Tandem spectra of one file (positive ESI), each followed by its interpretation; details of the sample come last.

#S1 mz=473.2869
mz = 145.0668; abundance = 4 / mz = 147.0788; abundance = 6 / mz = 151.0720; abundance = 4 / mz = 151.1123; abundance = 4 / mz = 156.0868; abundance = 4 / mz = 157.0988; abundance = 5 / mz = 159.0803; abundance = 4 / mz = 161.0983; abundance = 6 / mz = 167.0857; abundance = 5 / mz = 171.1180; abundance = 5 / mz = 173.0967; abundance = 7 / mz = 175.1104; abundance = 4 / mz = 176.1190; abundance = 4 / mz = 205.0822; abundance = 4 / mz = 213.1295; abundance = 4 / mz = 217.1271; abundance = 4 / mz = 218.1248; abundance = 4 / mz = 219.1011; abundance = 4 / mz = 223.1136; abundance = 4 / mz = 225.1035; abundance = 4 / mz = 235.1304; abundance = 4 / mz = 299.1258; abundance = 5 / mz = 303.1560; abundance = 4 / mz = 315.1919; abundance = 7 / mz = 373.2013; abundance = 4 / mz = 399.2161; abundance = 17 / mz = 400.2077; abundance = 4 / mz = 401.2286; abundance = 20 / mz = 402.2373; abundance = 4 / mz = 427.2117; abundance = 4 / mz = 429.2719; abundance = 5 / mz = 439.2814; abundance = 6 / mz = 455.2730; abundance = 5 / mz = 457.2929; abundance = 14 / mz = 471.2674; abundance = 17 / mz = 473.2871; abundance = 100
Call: Tentative composition C26H42NaO6+. RT 2.4 min.

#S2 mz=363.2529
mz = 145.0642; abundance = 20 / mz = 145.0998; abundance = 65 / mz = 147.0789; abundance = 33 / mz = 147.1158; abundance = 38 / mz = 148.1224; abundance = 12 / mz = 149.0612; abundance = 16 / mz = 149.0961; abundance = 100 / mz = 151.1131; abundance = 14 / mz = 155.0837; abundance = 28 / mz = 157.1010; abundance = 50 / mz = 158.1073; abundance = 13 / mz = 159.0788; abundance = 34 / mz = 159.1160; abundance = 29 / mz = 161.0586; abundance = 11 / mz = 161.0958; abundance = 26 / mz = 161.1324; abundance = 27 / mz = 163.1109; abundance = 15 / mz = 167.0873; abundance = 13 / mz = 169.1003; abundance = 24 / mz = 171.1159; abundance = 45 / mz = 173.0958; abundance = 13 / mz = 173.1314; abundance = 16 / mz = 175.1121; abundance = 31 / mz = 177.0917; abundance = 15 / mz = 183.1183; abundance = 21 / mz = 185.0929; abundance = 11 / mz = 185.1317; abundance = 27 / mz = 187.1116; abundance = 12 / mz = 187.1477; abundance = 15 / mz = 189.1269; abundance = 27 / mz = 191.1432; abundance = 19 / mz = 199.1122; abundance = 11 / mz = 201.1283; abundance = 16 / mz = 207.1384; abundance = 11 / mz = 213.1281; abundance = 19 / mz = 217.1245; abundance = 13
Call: C22H35O4+; most likely C22H34O4 as [M+H]+. No structure assigned. RT 2.3 min.
Annotated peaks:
m/z 145.0642 C10H9O+
m/z 147.0789 C10H11O+
m/z 149.0961 C10H13O+
m/z 161.0586 C10H9O2+
m/z 161.0958 C11H13O+
m/z 163.1109 C11H15O+
m/z 173.0958 C12H13O+ (C10H22O3 lost)
m/z 187.1116 C13H15O+ (C9H20O3 lost)
m/z 187.1477 C14H19+ (C8H16O4 lost)
m/z 189.1269 C13H17O+ (C9H18O3 lost)
m/z 191.1432 C13H19O+ (C9H16O3 lost)

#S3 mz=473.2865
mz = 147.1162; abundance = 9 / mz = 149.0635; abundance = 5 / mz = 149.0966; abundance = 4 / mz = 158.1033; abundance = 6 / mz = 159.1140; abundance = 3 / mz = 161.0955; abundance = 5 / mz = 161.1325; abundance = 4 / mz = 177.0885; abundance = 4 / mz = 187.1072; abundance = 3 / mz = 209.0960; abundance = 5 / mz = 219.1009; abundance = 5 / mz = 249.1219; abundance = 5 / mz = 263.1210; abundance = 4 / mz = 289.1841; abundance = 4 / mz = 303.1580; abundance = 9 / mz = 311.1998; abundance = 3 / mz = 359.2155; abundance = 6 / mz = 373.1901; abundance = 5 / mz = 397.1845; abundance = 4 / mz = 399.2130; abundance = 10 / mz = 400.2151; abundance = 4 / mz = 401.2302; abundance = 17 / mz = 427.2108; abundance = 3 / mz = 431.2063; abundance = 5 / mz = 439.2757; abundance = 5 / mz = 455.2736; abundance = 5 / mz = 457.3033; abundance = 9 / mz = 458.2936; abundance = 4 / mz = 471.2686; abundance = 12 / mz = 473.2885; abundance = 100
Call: Neutral losses: H2O to 455.2736. No confident formula. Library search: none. RT 2.4 min.

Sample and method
Instrument: maXis
Method: LC-MS/MS, maXis Q-ToF, positive mode
Run type: standard
Material: synthetic acyl ester mixture with fatty acid C22:5
Data set: Synthetic mixtures of acyl esters
